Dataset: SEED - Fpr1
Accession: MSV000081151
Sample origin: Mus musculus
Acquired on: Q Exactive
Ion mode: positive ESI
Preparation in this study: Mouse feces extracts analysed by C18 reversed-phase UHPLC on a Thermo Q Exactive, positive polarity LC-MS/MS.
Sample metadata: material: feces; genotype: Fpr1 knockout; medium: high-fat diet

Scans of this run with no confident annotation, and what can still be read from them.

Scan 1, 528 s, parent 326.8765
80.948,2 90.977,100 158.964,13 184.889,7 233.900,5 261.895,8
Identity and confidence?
Probably not a sample metabolite as such: salt cluster ion, C2H6O6Cl2Na4K+.

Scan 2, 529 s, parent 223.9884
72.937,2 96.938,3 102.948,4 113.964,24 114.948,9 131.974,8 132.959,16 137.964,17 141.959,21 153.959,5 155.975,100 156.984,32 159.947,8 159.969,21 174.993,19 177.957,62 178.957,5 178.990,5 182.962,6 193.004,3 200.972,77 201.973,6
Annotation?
Reads as inorganic or metal-containing ion.

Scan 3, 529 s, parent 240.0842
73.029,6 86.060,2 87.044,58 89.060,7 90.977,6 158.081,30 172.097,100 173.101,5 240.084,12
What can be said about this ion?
Best ion formula, uncertain: C9H15NNaO5+. This ion alone may not settle the call.
Peak assignments: 240.084 = precursor; 172.097 = C8H14NO3+ (CHNaO2 lost); 158.081 = C7H12NO3+ (C2H3NaO2 lost); 89.060 = C4H9O2+ (C5H6NNaO3 lost); 87.044 = C4H7O2+ (C5H8NNaO3 lost); 73.029 = C3H5O2+ (C6H10NNaO3 lost)

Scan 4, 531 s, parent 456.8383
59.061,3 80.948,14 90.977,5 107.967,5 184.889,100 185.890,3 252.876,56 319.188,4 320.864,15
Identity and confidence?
Reads as inorganic or metal-containing ion.

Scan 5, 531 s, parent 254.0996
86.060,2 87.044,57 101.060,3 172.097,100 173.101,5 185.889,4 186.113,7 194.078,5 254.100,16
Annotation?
Tentatively 2-[acetyl(2-acetyloxyethyl)amino]ethyl acetate, CC(=O)OCCN(CCOC(C)=O)C(C)=O (C10H17NO5, [M+Na]+).
Peak assignments: 254.100 = precursor; 194.078 = C8H13NNaO3+ (C2H4O2 lost); 186.113 = C9H16NO3+ (CHNaO2 lost); 172.097 = C8H14NO3+ (C2H3NaO2 lost); 87.044 = C4H7O2+ (C6H10NNaO3 lost)
Ranked candidates for C10H17NO5 [M+Na]+: 65% 2-[acetyl(2-acetyloxyethyl)amino]ethyl acetate, CC(=O)OCCN(CCOC(C)=O)C(C)=O; 35% other

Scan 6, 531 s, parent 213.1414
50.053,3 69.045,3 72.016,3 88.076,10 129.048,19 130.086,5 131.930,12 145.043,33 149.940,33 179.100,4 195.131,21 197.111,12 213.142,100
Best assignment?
Neutral losses: H2O to 195.131. Fragments with one fitting formula: 69.045 C3H5N2+.

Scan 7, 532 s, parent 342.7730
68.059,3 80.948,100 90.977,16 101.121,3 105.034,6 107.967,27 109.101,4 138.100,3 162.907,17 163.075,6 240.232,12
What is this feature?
Reads as inorganic or metal-containing ion.

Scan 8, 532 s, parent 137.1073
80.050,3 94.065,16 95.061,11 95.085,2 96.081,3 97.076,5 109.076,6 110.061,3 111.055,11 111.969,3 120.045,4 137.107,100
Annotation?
Ion C8H13N2+, likely [M+H]+ of C8H12N2; structure open.
Peak assignments: 137.107 = precursor; 109.076 = C6H9N2+ (C2H4 lost); 97.076 = C5H9N2+ (C3H4 lost); 96.081 = C6H10N+ (C2H3N lost); 95.085 = C7H11+ (CH2N2 lost); 95.061 = C5H7N2+ (C3H6 lost); 94.065 = C6H8N+ (C2H5N lost); 80.050 = C5H6N+ (C3H7N lost)

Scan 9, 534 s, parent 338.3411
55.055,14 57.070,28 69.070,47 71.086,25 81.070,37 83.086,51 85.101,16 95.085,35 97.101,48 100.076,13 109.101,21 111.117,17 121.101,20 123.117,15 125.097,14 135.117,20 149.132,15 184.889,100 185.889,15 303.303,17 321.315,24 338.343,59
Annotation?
Tentatively the lipid FA 22:1 amide (C22H43NO, [M+H]+).
Peak assignments: 338.343 = precursor; 321.315 = C22H41O+ (NH3 lost); 149.132 = C11H17+ (C11H27NO lost); 135.117 = C10H15+; 125.097 = C8H13O+; 123.117 = C9H15+; 121.101 = C9H13+; 111.117 = C8H15+; 109.101 = C8H13+; 100.076 = C5H10NO+; 97.101 = C7H13+; 95.085 = C7H11+; 85.101 = C6H13+; 83.086 = C6H11+; 81.070 = C6H9+; 71.086 = C5H11+; 69.070 = C5H9+; 57.070 = C4H9+; 55.055 = C4H7+

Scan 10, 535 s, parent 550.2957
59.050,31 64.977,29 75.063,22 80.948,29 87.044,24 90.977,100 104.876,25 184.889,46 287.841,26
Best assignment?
Fragments with one fitting formula: 87.044 C4H7O2+, 59.050 C3H7O+.

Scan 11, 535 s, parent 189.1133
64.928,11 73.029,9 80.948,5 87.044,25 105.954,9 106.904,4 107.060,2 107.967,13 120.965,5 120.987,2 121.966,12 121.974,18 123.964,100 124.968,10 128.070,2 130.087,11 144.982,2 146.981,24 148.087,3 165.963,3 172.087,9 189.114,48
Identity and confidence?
Best ion formula, uncertain: C10H13N4+. This ion alone may not settle the call. Much of the strong signal is not assigned to this ion.

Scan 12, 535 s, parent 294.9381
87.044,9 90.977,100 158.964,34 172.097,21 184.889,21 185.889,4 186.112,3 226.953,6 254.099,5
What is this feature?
Reads as inorganic or metal-containing ion.

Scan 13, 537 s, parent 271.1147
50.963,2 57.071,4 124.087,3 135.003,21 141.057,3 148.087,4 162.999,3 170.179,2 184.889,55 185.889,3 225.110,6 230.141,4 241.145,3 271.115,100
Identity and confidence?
Neutral losses: CH2O2 to 225.110. Fragments with one fitting formula: 57.071 C4H9+.

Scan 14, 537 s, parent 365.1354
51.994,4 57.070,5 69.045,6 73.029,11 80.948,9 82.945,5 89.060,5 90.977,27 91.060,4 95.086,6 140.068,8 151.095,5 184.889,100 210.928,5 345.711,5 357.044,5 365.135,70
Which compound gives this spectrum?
Fragments with one fitting formula: 95.086 C7H11+, 73.029 C3H5O2+, 69.045 C3H5N2+.

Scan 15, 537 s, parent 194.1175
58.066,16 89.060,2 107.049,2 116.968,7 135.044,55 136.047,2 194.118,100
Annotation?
Tentatively (4-carboxyphenyl)methyl-trimethylazanium, C[N+](C)(C)Cc1ccc(C(=O)O)cc1 (C11H16NO2, [M]+).
Peak assignments: 194.118 = precursor; 135.044 = C8H7O2+ (C3H9N lost); 107.049 = C7H7O+ (C4H9NO lost); 58.066 = C3H8N+ (C8H8O2 lost)
Ranked candidates for C11H16NO2 [M]+: 57% (4-carboxyphenyl)methyl-trimethylazanium, C[N+](C)(C)Cc1ccc(C(=O)O)cc1; 6% (3-carboxyphenyl)methyl-trimethylazanium, C[N+](C)(C)Cc1cccc(C(=O)O)c1; 37% other

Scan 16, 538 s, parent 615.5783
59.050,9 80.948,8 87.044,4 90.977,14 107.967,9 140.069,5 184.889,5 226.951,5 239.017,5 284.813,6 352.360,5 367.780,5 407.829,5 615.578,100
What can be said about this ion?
Reads as inorganic or metal-containing ion.

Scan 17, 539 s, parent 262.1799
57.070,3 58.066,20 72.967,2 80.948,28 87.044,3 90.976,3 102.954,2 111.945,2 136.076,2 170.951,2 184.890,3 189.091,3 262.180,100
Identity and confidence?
Best ion formula, uncertain: C16H24NO2+. A better scan would help confirm this.

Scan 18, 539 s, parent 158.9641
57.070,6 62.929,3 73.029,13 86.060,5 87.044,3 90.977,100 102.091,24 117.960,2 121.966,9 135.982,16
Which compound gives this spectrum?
Reads as inorganic or metal-containing ion. A better scan would help confirm this.

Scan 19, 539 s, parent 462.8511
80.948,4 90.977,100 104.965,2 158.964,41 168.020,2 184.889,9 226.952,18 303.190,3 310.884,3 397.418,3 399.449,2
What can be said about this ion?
Probably not a sample metabolite as such: salt cluster ion, C4H8O10Cl2Na6K+.

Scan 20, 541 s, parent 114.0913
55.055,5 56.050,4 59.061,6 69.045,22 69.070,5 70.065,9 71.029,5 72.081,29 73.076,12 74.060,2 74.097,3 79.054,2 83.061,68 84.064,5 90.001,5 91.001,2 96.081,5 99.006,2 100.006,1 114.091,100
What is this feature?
The ion is C6H12NO+.

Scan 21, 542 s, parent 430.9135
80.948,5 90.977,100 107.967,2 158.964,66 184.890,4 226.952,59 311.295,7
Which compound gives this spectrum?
Probably not a sample metabolite as such: salt cluster ion, C6H6O12Na7+.

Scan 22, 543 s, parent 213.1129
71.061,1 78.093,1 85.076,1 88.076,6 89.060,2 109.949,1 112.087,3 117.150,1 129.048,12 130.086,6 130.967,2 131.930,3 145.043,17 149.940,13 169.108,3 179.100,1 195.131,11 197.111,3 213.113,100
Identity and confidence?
Best ion formula, uncertain: C12H13N4+. A better scan would help confirm this.
